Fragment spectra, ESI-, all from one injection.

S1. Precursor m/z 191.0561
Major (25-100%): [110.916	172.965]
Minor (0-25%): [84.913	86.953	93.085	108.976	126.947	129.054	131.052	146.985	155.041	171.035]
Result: Ion formula probably C7H11O6-. A better scan would help confirm this. Some main peaks are unassigned, so the spectrum may be mixed. The spectrum may be mixed. Observed at 18.7 min. Energy setting: 35.

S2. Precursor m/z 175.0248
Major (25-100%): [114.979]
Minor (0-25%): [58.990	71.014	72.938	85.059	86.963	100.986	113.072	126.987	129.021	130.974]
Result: Ion formula probably C6H7O6-. Some main peaks are unassigned, so the spectrum may be mixed. Observed at 18.8 min. Energy setting: 35.

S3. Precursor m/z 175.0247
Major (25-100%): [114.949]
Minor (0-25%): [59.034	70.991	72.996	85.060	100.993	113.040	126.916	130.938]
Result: Likely inorganic or metal-containing ion. A better scan would help confirm this. (p = 0.78). Observed at 18.8 min. Energy setting: 35.

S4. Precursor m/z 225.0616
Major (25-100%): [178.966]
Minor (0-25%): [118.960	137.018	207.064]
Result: Ion formula probably C7H13O8-. A better scan would help confirm this. Some main peaks are unassigned, so the spectrum may be mixed. Observed at 18.9 min. Energy setting: 35.

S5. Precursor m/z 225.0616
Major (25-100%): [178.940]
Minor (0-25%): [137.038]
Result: Ion formula probably C7H13O8-. A better scan would help confirm this. Some main peaks are unassigned, so the spectrum may be mixed. Observed at 18.9 min. Energy setting: 35.

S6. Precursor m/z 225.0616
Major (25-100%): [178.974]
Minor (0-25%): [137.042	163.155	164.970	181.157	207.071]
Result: Ion formula probably C7H13O8-. A better scan would help confirm this. Some main peaks are unassigned, so the spectrum may be mixed. Observed at 19.0 min. Energy setting: 35.

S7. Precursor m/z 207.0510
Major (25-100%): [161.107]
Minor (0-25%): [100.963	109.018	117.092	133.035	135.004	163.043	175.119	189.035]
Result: Ion formula probably C7H11O7-. Some main peaks are unassigned, so the spectrum may be mixed. Observed at 19.1 min. Energy setting: 35.

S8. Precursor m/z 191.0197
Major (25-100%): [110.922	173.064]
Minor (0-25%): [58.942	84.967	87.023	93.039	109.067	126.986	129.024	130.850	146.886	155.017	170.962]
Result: Ion formula probably C6H7O7-. A better scan would help confirm this. Some main peaks are unassigned, so the spectrum may be mixed. The spectrum may be mixed. Observed at 19.1 min. Energy setting: 35.

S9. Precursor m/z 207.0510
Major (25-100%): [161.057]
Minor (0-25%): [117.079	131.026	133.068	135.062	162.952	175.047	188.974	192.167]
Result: Ion formula probably C7H11O7-. Another ion of the same compound would help confirm this. Some main peaks are unassigned, so the spectrum may be mixed. Observed at 19.1 min. Energy setting: 35.

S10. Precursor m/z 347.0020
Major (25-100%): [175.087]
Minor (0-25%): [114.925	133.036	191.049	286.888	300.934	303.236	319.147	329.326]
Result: Likely inorganic or metal-containing ion. A better scan would help confirm this. (p = 0.78). Observed at 19.1 min. Energy setting: 35.

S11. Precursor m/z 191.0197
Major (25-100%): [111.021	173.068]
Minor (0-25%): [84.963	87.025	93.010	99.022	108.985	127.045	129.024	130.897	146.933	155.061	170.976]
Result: Ion formula probably C6H7O7-. A better scan would help confirm this. Some main peaks are unassigned, so the spectrum may be mixed. The spectrum may be mixed. Observed at 19.1 min. Energy setting: 35.

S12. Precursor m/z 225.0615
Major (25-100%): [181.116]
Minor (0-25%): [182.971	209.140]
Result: Ion formula probably C7H13O8-. A better scan would help confirm this. Some main peaks are unassigned, so the spectrum may be mixed. Observed at 19.2 min. Energy setting: 35.

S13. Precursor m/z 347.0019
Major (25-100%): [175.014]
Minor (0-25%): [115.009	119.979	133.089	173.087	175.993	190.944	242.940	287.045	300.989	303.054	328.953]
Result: Likely inorganic or metal-containing ion. A better scan would help confirm this. (p = 0.78). Observed at 19.2 min. Energy setting: 35.

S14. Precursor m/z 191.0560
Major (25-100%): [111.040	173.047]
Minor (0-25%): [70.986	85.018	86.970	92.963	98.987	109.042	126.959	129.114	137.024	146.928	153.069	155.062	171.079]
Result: C7H11O6-; most likely C7H12O6 as [M-H]-. No structure assigned. Some main peaks are unassigned, so the spectrum may be mixed. The spectrum may be mixed. Observed at 19.3 min. Energy setting: 35.

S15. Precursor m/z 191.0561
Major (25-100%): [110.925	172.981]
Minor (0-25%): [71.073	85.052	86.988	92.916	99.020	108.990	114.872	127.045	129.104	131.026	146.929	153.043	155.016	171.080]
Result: Ion formula probably C7H11O6-. Some main peaks are unassigned, so the spectrum may be mixed. The spectrum may be mixed. Observed at 19.4 min. Energy setting: 35.

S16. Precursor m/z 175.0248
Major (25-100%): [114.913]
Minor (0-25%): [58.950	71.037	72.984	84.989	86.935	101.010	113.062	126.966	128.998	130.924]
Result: Ion formula probably C6H7O6-. Some main peaks are unassigned, so the spectrum may be mixed. Observed at 19.4 min. Energy setting: 35.

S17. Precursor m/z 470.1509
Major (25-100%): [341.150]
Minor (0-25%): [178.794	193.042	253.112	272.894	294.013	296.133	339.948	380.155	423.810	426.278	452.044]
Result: No formula scored well. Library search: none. Observed at 19.4 min. Energy setting: 35.

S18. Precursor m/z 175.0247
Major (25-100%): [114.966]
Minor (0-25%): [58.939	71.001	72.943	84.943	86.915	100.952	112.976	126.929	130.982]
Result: Ion formula probably C6H7O6-. A better scan would help confirm this. Some main peaks are unassigned, so the spectrum may be mixed. Observed at 19.4 min. Energy setting: 35.

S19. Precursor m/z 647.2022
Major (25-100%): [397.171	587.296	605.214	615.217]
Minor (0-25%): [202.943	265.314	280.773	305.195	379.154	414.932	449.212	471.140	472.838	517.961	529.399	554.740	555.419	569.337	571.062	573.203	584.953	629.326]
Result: Ion formula probably C24H39O20-. Some main peaks are unassigned, so the spectrum may be mixed. Observed at 19.5 min. Energy setting: 35.

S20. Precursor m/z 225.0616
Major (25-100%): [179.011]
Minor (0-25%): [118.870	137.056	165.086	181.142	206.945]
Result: Ion formula probably C7H13O8-. A better scan would help confirm this. Some main peaks are unassigned, so the spectrum may be mixed. Observed at 19.5 min. Energy setting: 35.

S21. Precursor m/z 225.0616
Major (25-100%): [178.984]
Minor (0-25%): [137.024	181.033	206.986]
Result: Ion formula probably C7H13O8-. A better scan would help confirm this. Some main peaks are unassigned, so the spectrum may be mixed. Observed at 19.5 min. Energy setting: 35.

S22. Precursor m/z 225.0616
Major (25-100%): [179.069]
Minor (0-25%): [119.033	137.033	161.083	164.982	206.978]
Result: Ion formula probably C7H13O8-. A better scan would help confirm this. Some main peaks are unassigned, so the spectrum may be mixed. Observed at 19.6 min. Energy setting: 35.

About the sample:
Listed for the study as a whole: Petroselinum crispum, blank sample
Mass spectrometer: LTQ-FT (Thermo Fisher Scientific)
Run details: treatment: greenhouse grown, 34S labeled; cultivar: Paramount; organism: Petroselinum crispum
Project: LC-MS analysis of parsley
